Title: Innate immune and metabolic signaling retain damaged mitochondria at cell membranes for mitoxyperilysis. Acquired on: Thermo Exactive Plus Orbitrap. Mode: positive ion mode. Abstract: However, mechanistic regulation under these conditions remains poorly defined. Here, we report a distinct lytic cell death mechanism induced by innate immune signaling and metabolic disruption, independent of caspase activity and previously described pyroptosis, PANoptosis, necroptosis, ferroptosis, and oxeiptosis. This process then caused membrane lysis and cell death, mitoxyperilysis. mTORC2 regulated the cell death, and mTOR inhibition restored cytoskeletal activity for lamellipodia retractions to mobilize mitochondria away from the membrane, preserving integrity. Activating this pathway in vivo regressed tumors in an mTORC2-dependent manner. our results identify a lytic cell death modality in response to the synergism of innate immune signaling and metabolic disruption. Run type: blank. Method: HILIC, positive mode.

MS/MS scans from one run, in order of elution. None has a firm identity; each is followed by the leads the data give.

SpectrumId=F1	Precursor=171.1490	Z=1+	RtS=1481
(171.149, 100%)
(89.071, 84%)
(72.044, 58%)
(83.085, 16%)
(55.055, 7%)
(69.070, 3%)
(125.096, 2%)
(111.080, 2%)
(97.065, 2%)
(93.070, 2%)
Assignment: C9H19N2O+; most likely C9H18N2O as [M+H]+. No structure assigned. Estimated probability 0.90.
Chance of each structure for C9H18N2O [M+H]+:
- 3-Cyclohexyl-1,1-dimethylurea, CN(C)C(=O)NC1CCCCC1: 0.28
- not listed: 0.72
Peaks:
- 55.055 = C4H7+
- 69.070 = C5H9+
- 72.044 = C3H6NO+
- 83.085 = C6H11+
- 89.071 = C3H9N2O+
- 171.149 = precursor

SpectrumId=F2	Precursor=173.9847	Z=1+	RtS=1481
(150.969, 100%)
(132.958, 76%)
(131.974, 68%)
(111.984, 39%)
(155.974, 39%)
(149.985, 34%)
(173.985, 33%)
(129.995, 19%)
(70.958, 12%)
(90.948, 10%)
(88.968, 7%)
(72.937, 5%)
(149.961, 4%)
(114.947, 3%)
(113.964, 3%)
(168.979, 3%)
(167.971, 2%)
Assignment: Likely inorganic or metal-containing ion. Estimated probability 0.80.

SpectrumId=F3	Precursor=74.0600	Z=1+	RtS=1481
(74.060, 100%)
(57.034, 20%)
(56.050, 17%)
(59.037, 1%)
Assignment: C3H8NO+; most likely C3H7NO as [M+H]+. No structure assigned. Estimated probability 0.98.
Chance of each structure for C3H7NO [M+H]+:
- Propanamide, CCC(N)=O: 0.37
- Aminoacetone, CC(=O)CN: 0.20
- not listed: 0.43
Peaks:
- 56.050 = C3H6N+
- 57.034 = C3H5O+
- 74.060 = precursor

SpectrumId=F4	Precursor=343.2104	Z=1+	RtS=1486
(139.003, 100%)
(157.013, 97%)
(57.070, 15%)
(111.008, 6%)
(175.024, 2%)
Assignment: [M+H]+ of C18H30O6; a weak lead is tributyl (Z)-prop-1-ene-1,2,3-tricarboxylate, CCCCOC(=O)C=C(CC(=O)OCCCC)C(=O)OCCCC or something close to it. Estimated probability 0.53.
Peaks:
- 57.070 = C4H9+
- 111.008 = C5H3O3+
- 157.013 = C6H5O5+

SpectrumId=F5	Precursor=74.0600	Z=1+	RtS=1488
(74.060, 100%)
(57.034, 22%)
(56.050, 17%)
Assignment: C3H8NO+; most likely C3H7NO as [M+H]+. No structure assigned. Estimated probability 0.98.
Chance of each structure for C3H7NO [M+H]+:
- Propanamide, CCC(N)=O: 0.37
- Aminoacetone, CC(=O)CN: 0.20
- not listed: 0.43
Peaks:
- 56.050 = C3H6N+
- 57.034 = C3H5O+
- 74.060 = precursor

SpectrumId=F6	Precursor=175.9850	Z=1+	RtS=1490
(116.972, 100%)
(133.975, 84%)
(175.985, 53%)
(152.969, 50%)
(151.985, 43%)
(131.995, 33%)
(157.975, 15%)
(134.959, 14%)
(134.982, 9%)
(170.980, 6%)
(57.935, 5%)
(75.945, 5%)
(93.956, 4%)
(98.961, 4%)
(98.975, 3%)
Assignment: Likely inorganic or metal-containing ion. Estimated probability 0.80.

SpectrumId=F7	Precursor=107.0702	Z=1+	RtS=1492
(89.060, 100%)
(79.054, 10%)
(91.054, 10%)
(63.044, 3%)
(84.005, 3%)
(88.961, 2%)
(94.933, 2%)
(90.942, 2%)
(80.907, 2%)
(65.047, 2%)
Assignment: [M+H]+ of C4H10O3, probably Diethylene glycol, OCCOCCO. This scan alone may not settle the call. Estimated probability 0.76.
Chance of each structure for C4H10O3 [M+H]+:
- Diethylene glycol, OCCOCCO: 0.76
- not listed: 0.24
Peaks:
- 89.060 = C4H9O2+

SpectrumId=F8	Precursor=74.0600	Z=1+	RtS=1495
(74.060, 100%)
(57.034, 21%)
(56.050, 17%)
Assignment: C3H8NO+; most likely C3H7NO as [M+H]+. No structure assigned. Estimated probability 0.98.
Chance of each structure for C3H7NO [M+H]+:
- Propanamide, CCC(N)=O: 0.37
- Aminoacetone, CC(=O)CN: 0.20
- not listed: 0.43
Peaks:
- 56.050 = C3H6N+
- 57.034 = C3H5O+
- 74.060 = precursor

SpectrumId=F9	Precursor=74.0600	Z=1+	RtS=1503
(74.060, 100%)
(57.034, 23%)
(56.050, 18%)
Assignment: C3H8NO+; most likely C3H7NO as [M+H]+. No structure assigned. Estimated probability 0.98.
Chance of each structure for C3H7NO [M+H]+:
- Propanamide, CCC(N)=O: 0.37
- Aminoacetone, CC(=O)CN: 0.20
- not listed: 0.43
Peaks:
- 56.050 = C3H6N+
- 57.034 = C3H5O+
- 74.060 = precursor

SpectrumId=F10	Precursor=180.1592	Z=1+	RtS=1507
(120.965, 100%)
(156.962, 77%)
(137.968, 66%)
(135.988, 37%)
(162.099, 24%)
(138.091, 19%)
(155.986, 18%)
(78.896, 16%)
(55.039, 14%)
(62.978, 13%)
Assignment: Likely inorganic or metal-containing ion. Estimated probability 0.80.

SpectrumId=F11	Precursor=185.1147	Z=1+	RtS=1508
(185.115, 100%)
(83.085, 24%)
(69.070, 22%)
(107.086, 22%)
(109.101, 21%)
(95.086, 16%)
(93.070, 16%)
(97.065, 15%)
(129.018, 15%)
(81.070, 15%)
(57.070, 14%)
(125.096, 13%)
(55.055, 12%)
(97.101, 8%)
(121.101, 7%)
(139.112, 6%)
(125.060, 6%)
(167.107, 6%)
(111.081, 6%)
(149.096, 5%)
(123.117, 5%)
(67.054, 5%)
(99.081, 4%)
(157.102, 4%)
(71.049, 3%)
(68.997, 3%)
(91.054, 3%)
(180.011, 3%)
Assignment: Fragments with one fitting formula: 125.060 C7H9O2+, 111.081 C7H11O+, 57.070 C4H9+.

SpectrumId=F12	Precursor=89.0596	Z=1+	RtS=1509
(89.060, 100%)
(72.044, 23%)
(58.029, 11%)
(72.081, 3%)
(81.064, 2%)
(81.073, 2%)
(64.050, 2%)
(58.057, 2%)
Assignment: Ion formula probably C4H9O2+. Another ion of the same compound would help confirm this.

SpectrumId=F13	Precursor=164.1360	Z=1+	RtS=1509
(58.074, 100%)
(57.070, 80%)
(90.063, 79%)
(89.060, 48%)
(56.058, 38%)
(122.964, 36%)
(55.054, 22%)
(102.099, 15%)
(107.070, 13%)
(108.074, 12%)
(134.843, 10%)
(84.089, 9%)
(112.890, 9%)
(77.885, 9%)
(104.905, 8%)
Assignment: Precursor loses C4H8 to 108.074.

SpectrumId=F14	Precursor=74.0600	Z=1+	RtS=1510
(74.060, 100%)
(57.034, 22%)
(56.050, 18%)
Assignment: C3H8NO+; most likely C3H7NO as [M+H]+. No structure assigned. Estimated probability 0.98.
Chance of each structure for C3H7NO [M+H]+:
- Propanamide, CCC(N)=O: 0.37
- Aminoacetone, CC(=O)CN: 0.20
- not listed: 0.43
Peaks:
- 56.050 = C3H6N+
- 57.034 = C3H5O+
- 74.060 = precursor

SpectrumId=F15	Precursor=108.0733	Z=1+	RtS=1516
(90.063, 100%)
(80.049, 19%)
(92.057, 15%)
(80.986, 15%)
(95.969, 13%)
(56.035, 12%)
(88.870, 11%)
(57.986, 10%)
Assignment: Ion formula C4H11O3+; adduct and structure open. The selected precursor is its M+1 isotope peak.

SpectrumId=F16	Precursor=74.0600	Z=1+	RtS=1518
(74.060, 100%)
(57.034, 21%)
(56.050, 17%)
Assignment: C3H8NO+; most likely C3H7NO as [M+H]+. No structure assigned. Estimated probability 0.98.
Chance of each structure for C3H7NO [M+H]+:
- Propanamide, CCC(N)=O: 0.37
- Aminoacetone, CC(=O)CN: 0.20
- not listed: 0.43
Peaks:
- 56.050 = C3H6N+
- 57.034 = C3H5O+
- 74.060 = precursor

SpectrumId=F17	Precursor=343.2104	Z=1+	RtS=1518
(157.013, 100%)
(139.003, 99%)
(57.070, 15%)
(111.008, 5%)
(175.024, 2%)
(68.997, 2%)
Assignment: [M+H]+ of C18H30O6; a weak lead is tributyl (Z)-prop-1-ene-1,2,3-tricarboxylate, CCCCOC(=O)C=C(CC(=O)OCCCC)C(=O)OCCCC or something close to it. Estimated probability 0.53.
Peaks:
- 57.070 = C4H9+
- 111.008 = C5H3O3+
- 157.013 = C6H5O5+

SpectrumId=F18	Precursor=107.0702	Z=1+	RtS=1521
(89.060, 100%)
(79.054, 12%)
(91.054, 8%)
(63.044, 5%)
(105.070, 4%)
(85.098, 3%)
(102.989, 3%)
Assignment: [M+H]+ of C4H10O3, probably Diethylene glycol, OCCOCCO. Class: Organooxygen compounds. Estimated probability 0.71.
Chance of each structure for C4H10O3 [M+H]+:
- Diethylene glycol, OCCOCCO: 0.71
- not listed: 0.29
Peaks:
- 63.044 = C2H7O2+
- 89.060 = C4H9O2+

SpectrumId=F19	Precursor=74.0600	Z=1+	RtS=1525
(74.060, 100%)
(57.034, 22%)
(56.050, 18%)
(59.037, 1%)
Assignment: C3H8NO+; most likely C3H7NO as [M+H]+. No structure assigned. Estimated probability 0.98.
Chance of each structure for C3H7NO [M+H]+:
- Propanamide, CCC(N)=O: 0.37
- Aminoacetone, CC(=O)CN: 0.20
- not listed: 0.43
Peaks:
- 56.050 = C3H6N+
- 57.034 = C3H5O+
- 74.060 = precursor
